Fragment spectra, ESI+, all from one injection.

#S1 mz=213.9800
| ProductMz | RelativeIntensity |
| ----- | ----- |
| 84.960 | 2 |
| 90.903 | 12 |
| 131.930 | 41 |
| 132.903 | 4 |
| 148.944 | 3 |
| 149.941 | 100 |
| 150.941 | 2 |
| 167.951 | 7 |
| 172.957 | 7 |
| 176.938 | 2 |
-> Likely inorganic or metal-containing ion. Retention 8.3 min.

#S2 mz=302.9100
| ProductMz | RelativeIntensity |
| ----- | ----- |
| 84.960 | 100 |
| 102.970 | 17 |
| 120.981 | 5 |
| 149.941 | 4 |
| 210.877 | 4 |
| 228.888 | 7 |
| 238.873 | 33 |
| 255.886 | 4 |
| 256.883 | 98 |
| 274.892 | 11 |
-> Likely inorganic or metal-containing ion. Retention 8.3 min.

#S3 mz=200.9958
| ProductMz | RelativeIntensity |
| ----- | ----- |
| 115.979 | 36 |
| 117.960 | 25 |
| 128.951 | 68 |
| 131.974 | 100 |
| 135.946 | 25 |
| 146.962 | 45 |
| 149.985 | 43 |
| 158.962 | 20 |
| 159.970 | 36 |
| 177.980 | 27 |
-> Likely inorganic or metal-containing ion. Retention 8.3 min.

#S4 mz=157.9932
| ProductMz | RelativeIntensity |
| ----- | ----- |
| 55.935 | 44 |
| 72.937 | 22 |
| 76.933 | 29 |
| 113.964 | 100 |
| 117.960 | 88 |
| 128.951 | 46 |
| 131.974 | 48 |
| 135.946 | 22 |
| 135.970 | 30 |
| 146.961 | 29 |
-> Likely inorganic or metal-containing ion. Retention 8.3 min.

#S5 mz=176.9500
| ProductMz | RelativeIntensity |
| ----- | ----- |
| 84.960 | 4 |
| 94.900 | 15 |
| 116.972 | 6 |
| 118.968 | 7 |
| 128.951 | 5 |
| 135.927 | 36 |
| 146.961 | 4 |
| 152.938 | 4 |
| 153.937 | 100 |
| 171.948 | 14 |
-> Likely inorganic or metal-containing ion. Retention 8.3 min.

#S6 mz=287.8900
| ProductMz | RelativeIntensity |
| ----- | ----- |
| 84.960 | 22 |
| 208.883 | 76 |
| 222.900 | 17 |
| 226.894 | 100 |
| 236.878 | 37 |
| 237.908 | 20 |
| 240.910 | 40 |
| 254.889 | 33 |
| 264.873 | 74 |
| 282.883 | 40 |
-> Likely inorganic or metal-containing ion. Retention 8.3 min.

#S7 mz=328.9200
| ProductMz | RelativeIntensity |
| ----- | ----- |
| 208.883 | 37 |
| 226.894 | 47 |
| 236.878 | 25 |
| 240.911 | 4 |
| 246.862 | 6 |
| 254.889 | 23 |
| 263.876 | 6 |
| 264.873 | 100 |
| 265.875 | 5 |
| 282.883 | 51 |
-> Likely inorganic or metal-containing ion. Retention 8.3 min.

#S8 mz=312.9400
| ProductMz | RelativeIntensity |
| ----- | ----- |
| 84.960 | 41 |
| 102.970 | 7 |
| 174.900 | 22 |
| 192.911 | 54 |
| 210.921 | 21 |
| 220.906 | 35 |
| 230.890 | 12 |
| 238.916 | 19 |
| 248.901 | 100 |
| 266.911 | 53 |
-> Likely inorganic or metal-containing ion. Retention 8.3 min.

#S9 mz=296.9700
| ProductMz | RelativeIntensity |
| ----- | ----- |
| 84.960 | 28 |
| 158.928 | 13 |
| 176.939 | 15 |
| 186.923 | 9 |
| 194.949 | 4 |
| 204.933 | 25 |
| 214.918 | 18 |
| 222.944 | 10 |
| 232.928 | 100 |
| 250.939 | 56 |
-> Likely inorganic or metal-containing ion. Retention 8.3 min.

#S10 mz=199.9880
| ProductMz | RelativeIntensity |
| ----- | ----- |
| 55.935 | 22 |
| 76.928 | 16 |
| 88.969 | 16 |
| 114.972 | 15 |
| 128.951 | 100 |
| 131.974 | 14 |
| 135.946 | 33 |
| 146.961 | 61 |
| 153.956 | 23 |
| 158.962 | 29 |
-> Likely inorganic or metal-containing ion. Retention 8.3 min.

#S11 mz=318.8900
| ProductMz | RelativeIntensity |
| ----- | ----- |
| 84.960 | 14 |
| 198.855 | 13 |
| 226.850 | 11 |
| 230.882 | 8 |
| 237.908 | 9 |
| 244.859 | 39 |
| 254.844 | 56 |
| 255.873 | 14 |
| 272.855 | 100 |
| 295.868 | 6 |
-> Likely inorganic or metal-containing ion. Retention 8.3 min.

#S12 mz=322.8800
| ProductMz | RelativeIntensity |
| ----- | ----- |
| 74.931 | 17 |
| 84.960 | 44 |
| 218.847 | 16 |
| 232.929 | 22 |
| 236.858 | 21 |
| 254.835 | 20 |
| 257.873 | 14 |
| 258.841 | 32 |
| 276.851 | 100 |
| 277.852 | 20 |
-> Likely inorganic or metal-containing ion. Retention 8.3 min.

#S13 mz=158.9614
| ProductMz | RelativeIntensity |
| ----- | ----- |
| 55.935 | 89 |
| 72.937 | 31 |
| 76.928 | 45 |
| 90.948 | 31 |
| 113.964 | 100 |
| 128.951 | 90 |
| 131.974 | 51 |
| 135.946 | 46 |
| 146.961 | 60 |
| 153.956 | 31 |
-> Likely inorganic or metal-containing ion. Retention 8.3 min.

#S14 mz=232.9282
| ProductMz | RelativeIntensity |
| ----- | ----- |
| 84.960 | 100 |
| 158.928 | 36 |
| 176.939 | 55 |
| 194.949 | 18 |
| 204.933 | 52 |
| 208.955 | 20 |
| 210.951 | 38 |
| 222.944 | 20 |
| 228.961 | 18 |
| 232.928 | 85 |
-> Likely inorganic or metal-containing ion. Retention 8.3 min.

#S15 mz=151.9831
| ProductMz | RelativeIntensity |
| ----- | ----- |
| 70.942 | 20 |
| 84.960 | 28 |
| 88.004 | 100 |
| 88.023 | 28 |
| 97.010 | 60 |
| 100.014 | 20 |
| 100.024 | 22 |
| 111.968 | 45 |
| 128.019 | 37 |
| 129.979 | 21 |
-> Likely inorganic or metal-containing ion. A better scan would help confirm this. Retention 8.3 min.

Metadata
Source given for the study: environmental samples
Instrument: Q Exactive
Preparation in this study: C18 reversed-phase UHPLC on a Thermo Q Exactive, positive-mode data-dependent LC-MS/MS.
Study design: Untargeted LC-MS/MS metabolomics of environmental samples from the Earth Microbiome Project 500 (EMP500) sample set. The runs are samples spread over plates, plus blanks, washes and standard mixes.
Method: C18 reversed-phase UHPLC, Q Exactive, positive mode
Project: EMP 500 Metabolomics
